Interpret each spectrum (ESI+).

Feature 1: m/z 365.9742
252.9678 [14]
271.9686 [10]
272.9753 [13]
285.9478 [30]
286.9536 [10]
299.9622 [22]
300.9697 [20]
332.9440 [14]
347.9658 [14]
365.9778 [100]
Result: Reads as inorganic or metal-containing ion. (p = 0.80). Retention 11.0 min.

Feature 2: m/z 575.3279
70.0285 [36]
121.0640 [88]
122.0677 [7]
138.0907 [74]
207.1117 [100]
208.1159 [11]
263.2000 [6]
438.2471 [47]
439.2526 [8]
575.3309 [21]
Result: Fragments with one fitting formula: 138.0907 C8H12NO+, 70.0285 C3H4NO+. Retention 11.0 min.

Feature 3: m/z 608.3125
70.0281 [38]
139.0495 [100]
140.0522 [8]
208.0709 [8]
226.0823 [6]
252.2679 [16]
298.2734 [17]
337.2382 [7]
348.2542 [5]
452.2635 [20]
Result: Ranked ion formulas (unconfirmed): C30H46N3O10+ (93% of fragment height). Fragments with one fitting formula: 139.0495 C6H7N2O2+, 70.0281 C3H4NO+. Retention 11.0 min.

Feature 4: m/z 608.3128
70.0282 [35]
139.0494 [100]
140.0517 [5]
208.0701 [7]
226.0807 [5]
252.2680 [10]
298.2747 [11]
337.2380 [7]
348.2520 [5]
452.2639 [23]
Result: Fragments with one fitting formula: 139.0494 C6H7N2O2+, 70.0282 C3H4NO+. Retention 11.0 min.

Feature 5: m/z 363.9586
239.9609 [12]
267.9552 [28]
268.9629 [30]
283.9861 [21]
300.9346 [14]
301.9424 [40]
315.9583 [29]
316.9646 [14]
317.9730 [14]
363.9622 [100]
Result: Reads as inorganic or metal-containing ion. (p = 0.80). Retention 11.1 min.

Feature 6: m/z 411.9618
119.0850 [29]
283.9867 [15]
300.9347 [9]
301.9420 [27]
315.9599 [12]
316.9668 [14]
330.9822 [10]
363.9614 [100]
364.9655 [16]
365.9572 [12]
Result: Reads as inorganic or metal-containing ion. (p = 0.80). Retention 11.1 min.

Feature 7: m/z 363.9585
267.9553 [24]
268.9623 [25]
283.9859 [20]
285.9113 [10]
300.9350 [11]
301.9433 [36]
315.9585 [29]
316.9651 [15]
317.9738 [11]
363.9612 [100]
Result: Reads as inorganic or metal-containing ion. (p = 0.80). Retention 11.1 min.

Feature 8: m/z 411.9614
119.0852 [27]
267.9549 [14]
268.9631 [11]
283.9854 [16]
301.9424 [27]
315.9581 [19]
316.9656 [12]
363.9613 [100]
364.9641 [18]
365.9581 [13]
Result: Reads as inorganic or metal-containing ion. (p = 0.80). Retention 11.2 min.

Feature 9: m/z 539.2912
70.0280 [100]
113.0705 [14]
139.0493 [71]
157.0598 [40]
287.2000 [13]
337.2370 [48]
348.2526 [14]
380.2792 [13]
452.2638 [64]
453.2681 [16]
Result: Ion formula probably C27H43N2O9+. (p = 0.59). Retention 11.2 min.
Peaks: m/z 70.0280 C3H4NO+; m/z 113.0705 C5H9N2O+; m/z 139.0493 C6H7N2O2+; m/z 157.0598 C6H9N2O3+; m/z 287.2000 C19H27O2+; m/z 337.2370 C20H33O4+; m/z 348.2526 C21H34NO3+; m/z 380.2792 C22H38NO4+; m/z 452.2638 C24H38NO7+ loss of C3H5NO2

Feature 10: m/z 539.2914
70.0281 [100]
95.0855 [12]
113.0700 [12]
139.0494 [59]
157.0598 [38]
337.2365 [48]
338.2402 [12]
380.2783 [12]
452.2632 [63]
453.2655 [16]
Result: Ion formula probably C27H43N2O9+. (p = 0.59). Retention 11.2 min.
Peaks: m/z 70.0281 C3H4NO+; m/z 95.0855 C7H11+; m/z 113.0700 C5H9N2O+; m/z 139.0494 C6H7N2O2+; m/z 157.0598 C6H9N2O3+; m/z 337.2365 C20H33O4+; m/z 380.2783 C22H38NO4+; m/z 452.2632 C24H38NO7+ loss of C3H5NO2

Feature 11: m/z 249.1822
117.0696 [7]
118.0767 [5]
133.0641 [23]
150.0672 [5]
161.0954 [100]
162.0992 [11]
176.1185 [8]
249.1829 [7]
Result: Ion C16H25O2+, likely [M+H]+ of C16H24O2; structure open. Class: Organooxygen compounds. (p = 0.89). Retention 11.3 min.
Peaks: m/z 117.0696 C9H9+; m/z 133.0641 C9H9O+; m/z 161.0954 C11H13O+ loss of C5H12O; m/z 249.1829 C16H25O2+ precursor

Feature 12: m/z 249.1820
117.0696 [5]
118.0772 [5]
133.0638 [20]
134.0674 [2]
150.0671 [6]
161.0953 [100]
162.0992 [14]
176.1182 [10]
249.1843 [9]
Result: Ion C16H25O2+, likely [M+H]+ of C16H24O2; structure open. Class: Organooxygen compounds. (p = 0.89). Retention 11.3 min.
Peaks: m/z 117.0696 C9H9+; m/z 133.0638 C9H9O+; m/z 161.0953 C11H13O+ loss of C5H12O; m/z 176.1182 C12H16O+•; m/z 249.1843 C16H25O2+ precursor

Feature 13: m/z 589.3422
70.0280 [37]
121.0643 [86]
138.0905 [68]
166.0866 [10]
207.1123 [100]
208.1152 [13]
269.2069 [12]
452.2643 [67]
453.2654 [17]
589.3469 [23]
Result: Fragments with one fitting formula: 121.0643 C8H9O+, 70.0280 C3H4NO+. Retention 11.3 min.

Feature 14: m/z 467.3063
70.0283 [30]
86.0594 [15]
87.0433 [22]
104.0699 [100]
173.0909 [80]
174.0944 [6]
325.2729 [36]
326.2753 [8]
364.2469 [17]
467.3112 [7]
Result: Fragments with one fitting formula: 104.0699 C4H10NO2+, 87.0433 C4H7O2+, 86.0594 C4H8NO+, 70.0283 C3H4NO+. Retention 11.3 min.

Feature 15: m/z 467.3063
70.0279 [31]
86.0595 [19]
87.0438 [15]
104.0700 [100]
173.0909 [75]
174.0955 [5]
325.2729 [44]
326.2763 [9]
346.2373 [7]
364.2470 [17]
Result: Fragments with one fitting formula: 104.0700 C4H10NO2+, 87.0438 C4H7O2+, 86.0595 C4H8NO+, 70.0279 C3H4NO+. Retention 11.4 min.

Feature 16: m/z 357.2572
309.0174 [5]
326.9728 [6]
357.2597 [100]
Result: Ion formula probably C18H38NaO5+. Another ion of the same compound would help confirm this. Retention 11.5 min.

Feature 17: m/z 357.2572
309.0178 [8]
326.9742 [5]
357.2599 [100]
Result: Ion formula C18H38NaO5+; adduct and structure open. Another ion of the same compound would help confirm this. Retention 11.5 min.

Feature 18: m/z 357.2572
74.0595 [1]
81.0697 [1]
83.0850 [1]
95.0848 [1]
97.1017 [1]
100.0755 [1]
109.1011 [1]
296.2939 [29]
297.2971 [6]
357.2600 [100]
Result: Ion formula C18H38NaO5+; adduct and structure open. Another ion of the same compound would help confirm this. Retention 11.6 min.

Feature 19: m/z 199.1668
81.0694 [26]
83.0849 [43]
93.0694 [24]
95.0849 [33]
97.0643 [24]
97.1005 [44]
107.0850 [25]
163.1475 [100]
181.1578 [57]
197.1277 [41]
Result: Precursor loses H2O to 181.1578, 2 H2O to 163.1475. Fragments with one fitting formula: 97.1005 C7H13+, 95.0849 C7H11+, 83.0849 C6H11+. Retention 11.6 min.

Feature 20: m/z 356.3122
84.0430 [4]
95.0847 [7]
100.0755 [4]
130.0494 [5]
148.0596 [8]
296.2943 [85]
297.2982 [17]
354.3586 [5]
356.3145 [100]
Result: Ion C21H42NO3+, likely [M+H]+ of C21H41NO3; structure open. (p = 0.89). Retention 11.7 min.
Peaks: m/z 95.0847 C7H11+; m/z 100.0755 C5H10NO+; m/z 130.0494 C5H8NO3+; m/z 296.2943 C19H38NO+ loss of C2H4O2; m/z 356.3145 C21H42NO3+ precursor

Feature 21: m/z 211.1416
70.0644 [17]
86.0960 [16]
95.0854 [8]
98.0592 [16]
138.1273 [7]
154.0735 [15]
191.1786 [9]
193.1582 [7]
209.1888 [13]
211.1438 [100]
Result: [M+H]+ of C11H18N2O2; probably Cyclo(proline-leucine), CC(C)CC1NC(=O)C2CCCN2C1=O or a near isomer. Class: Carboxylic acids and derivatives. (p = 0.84). Retention 11.7 min.
Peaks: m/z 70.0644 C4H8N+; m/z 86.0960 C5H12N+; m/z 95.0854 C7H11+; m/z 98.0592 C5H8NO+; m/z 138.1273 C9H16N+ loss of C2H3NO2; m/z 154.0735 C7H10N2O2+•; m/z 211.1438 C11H19N2O2+ precursor
Candidates for C11H18N2O2 [M+H]+, with the chance of each: Cyclo(proline-leucine), CC(C)CC1NC(=O)C2CCCN2C1=O (0.84); other (0.16)

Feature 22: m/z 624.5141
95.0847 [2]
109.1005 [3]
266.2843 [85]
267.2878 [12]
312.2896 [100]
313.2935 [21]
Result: Ion formula probably C37H70NO6+. (p = 0.72). Retention 11.7 min.
Peaks: m/z 266.2843 C18H36N+; m/z 312.2896 C19H38NO2+

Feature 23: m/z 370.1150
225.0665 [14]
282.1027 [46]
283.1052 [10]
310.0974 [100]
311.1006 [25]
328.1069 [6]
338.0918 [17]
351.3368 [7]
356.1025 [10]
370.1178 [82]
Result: [M+H]+ of C22H15N3O3; a weak lead is COC(=O)c1cc2c([nH]c3ccccc32)c(C(=O)c2c[nH]c3ccccc23)n1 or something close to it. (p = 0.51). Retention 11.8 min.
Peaks: m/z 282.1027 C19H12N3+ loss of C3H4O3; m/z 310.0974 C20H12N3O+ loss of C2H4O2; m/z 328.1069 C20H14N3O2+ loss of C2H2O; m/z 338.0918 C21H12N3O2+ loss of CH4O; m/z 356.1025 C21H14N3O3+ loss of CH2; m/z 370.1178 C22H16N3O3+ precursor
Candidates for C22H15N3O3 [M+H]+, with the chance of each: COC(=O)c1cc2c([nH]c3ccccc32)c(C(=O)c2c[nH]c3ccccc23)n1 (0.41); COC(=O)c1cc2c([nH]c3ccccc32)c(=O)c(-c2c[nH]c3ccccc23)n1 (in silico) (0.06); other (0.53)

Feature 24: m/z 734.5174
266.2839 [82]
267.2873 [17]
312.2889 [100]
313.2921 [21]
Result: Ranked ion formulas (unconfirmed): C39H76NO9S+ (87% of fragment height). Retention 11.8 min.

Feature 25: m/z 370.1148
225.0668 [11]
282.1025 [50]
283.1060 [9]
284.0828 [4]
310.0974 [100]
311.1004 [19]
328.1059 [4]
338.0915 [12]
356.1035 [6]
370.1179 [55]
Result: [M+H]+ of C22H15N3O3; a weak lead is COC(=O)c1cc2c([nH]c3ccccc32)c(C(=O)c2c[nH]c3ccccc23)n1 or something close to it. (p = 0.51). Retention 11.8 min.
Peaks: m/z 282.1025 C19H12N3+ loss of C3H4O3; m/z 310.0974 C20H12N3O+ loss of C2H4O2; m/z 328.1059 C20H14N3O2+ loss of C2H2O; m/z 338.0915 C21H12N3O2+ loss of CH4O; m/z 356.1035 C21H14N3O3+ loss of CH2; m/z 370.1179 C22H16N3O3+ precursor
Candidates for C22H15N3O3 [M+H]+, with the chance of each: COC(=O)c1cc2c([nH]c3ccccc32)c(C(=O)c2c[nH]c3ccccc23)n1 (0.41); COC(=O)c1cc2c([nH]c3ccccc32)c(=O)c(-c2c[nH]c3ccccc23)n1 (in silico) (0.06); other (0.53)

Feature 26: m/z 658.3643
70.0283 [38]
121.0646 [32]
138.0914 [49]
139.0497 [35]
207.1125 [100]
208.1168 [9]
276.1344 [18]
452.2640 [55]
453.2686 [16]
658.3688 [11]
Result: Fragments with one fitting formula: 139.0497 C6H7N2O2+, 138.0914 C8H12NO+, 121.0646 C8H9O+, 70.0283 C3H4NO+. Retention 11.8 min.

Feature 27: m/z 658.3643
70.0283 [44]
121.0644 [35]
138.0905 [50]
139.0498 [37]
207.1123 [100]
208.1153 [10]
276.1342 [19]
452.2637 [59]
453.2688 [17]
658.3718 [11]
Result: Fragments with one fitting formula: 139.0498 C6H7N2O2+, 121.0644 C8H9O+, 70.0283 C3H4NO+. Retention 11.9 min.

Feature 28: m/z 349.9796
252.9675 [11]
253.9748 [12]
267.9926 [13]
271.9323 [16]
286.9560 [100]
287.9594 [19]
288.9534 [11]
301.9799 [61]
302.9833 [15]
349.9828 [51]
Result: Reads as inorganic or metal-containing ion. (p = 0.80). Retention 11.9 min.

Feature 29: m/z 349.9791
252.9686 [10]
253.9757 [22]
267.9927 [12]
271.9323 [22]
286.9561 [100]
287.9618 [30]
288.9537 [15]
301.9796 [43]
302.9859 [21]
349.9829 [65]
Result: Reads as inorganic or metal-containing ion. (p = 0.80). Retention 11.9 min.

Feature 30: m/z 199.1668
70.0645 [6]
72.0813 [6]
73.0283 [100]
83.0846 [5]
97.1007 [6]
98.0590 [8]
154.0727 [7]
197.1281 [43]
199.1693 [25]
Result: Likely the lipid FA 12:1 (C12H22O2, [M+H]+). (p = 0.85). Retention 12.3 min.
Peaks: m/z 73.0283 C3H5O2+; m/z 83.0846 C6H11+; m/z 97.1007 C7H13+; m/z 199.1693 C12H23O2+ precursor

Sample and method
Sample origin: Burkholderia
Mass spectrometer: impact
Run details: medium: LB; extract: ethyl acetate; strain: Burkholderia cenocepacia J2315; genotype: wild type; time: 48 h
Project: Burkholderia trimethoprim LB
MassIVE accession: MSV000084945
